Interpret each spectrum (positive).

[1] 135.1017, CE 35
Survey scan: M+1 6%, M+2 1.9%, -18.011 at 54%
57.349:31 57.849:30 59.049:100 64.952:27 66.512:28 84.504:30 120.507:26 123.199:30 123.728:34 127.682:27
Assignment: Ion formula C6H15O3+; adduct and structure open. This scan alone may not settle the call. Much of the strong signal is not assigned to this ion. RT 18.9 min.

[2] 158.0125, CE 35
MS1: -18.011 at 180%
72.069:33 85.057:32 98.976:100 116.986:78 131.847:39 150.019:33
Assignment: Reads as inorganic or metal-containing ion. (p = 0.80). RT 18.9 min.

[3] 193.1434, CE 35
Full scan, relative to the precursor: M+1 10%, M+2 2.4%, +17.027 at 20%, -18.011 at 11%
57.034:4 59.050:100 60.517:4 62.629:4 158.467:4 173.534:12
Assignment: C9H21O4+; most likely C9H20O4 as [M+H]+. No structure assigned. Class: Organooxygen compounds. (p = 0.97). RT 18.9 min.
Annotated peaks: 59.050 = C3H7O+ | 57.034 = C3H5O+
Ranked candidates for C9H20O4 [M+H]+: 2-[2-(2-hydroxypropoxy)propoxy]propan-1-ol, CC(O)COC(C)COC(C)CO (19%) | 1-[2-(2-hydroxypropoxy)propoxy]propan-2-ol, CC(O)COCC(C)OCC(C)O (10%) | 3-[3-(3-hydroxypropoxy)propoxy]propan-1-ol, OCCCOCCCOCCCO (7%) | something else (64%)

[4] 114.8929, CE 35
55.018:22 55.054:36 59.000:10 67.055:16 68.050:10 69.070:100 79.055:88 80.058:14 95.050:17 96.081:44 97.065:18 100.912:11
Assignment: Not annotated. The spectrum may be mixed. RT 18.9 min.

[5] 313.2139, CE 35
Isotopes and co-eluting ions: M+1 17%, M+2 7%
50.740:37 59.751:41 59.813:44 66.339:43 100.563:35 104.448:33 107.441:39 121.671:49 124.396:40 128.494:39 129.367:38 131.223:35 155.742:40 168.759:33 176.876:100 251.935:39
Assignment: Ion formula C16H34KO3+; adduct and structure open. Another ion of the same compound would help confirm this. Much of the strong signal is not assigned to this ion. RT 18.9 min.

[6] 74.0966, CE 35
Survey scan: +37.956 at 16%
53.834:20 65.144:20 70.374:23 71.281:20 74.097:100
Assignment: Ion formula C4H12N+; adduct and structure open. This scan alone may not settle the call. RT 18.9 min.

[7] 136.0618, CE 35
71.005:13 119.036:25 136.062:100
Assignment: Ion formula C5H6N5+; adduct and structure open. This scan alone may not settle the call. (p = 0.98). RT 18.9 min.
Annotated peaks: 136.062 = precursor | 119.036 = C5H3N4+ loss of NH3

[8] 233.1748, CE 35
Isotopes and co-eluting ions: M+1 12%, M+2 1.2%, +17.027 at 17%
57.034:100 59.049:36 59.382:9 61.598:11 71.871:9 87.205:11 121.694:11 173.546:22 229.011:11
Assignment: Ion formula C12H25O4+; adduct and structure open. (p = 0.96). RT 18.9 min.
Annotated peaks: 59.049 = C3H7O+ | 57.034 = C3H5O+
Ranked candidates: CC=COC(C)COCC(C)OCC(C)O as [M+H]+ (in silico) (7%) | Tetrapropylene glycol, CC(O)COC(C)COC(C)COC(C)CO as [M+H-H2O]+ (4%) | CC=COCC(C)OCC(C)OCC(C)O as [M+H]+ (4%) | 3-[3-(3-prop-2-enoxypropoxy)propoxy]propan-1-ol, C=CCOCCCOCCCOCCCO as [M+H]+ (3%) | something else (82%)

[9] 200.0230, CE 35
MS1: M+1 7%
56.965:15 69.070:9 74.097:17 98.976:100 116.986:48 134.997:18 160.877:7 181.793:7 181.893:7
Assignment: Reads as inorganic or metal-containing ion. (p = 0.80). RT 18.9 min.

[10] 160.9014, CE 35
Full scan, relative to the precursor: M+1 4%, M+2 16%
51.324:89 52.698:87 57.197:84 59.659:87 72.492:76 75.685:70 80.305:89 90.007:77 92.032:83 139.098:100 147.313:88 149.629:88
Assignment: Reads as inorganic or metal-containing ion. This scan alone may not settle the call. (p = 0.78). RT 18.9 min.

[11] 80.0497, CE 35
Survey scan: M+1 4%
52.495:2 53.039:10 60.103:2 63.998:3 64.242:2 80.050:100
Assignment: Ion formula C5H6N+; adduct and structure open. Possibly formed in the source. (p = 1.00). RT 18.9 min.
Annotated peaks: 80.050 = precursor | 53.039 = C4H5+ loss of HCN

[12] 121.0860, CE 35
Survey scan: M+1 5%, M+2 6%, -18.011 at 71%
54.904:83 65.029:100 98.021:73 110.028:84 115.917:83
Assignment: C5H13O3+; most likely C5H12O3 as [M+H]+. No structure assigned. Much of the strong signal is not assigned to this ion. RT 18.9 min.

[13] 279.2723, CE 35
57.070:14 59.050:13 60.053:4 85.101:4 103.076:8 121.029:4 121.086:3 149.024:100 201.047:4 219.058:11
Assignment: Ion formula C15H36NO3+; adduct and structure open. What was isolated is the M+1 isotope of that ion. The spectrum may be mixed. RT 19.0 min.

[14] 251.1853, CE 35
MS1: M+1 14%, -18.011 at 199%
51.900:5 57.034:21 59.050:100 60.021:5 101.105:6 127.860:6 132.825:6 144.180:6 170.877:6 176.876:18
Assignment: Best ion formula, uncertain: C12H27O5+. This scan alone may not settle the call. (p = 0.87). RT 18.9 min.
Annotated peaks: 59.050 = C3H7O+ | 57.034 = C3H5O+
Ranked candidates for C12H26O5 [M+H]+: Tetrapropylene glycol, CC(O)COC(C)COC(C)COC(C)CO (34%) | CC(O)COC(C)COCC(C)OCC(C)O (5%) | something else (61%)

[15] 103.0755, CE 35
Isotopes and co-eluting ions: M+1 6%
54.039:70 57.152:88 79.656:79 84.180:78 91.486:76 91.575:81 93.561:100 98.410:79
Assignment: Ion formula C5H11O2+; adduct and structure open. This scan alone may not settle the call. Much of the strong signal is not assigned to this ion. RT 18.9 min.

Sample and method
Sample origin: Vibrio cholerae
Instrument: Thermo Fusion Orbitrap
This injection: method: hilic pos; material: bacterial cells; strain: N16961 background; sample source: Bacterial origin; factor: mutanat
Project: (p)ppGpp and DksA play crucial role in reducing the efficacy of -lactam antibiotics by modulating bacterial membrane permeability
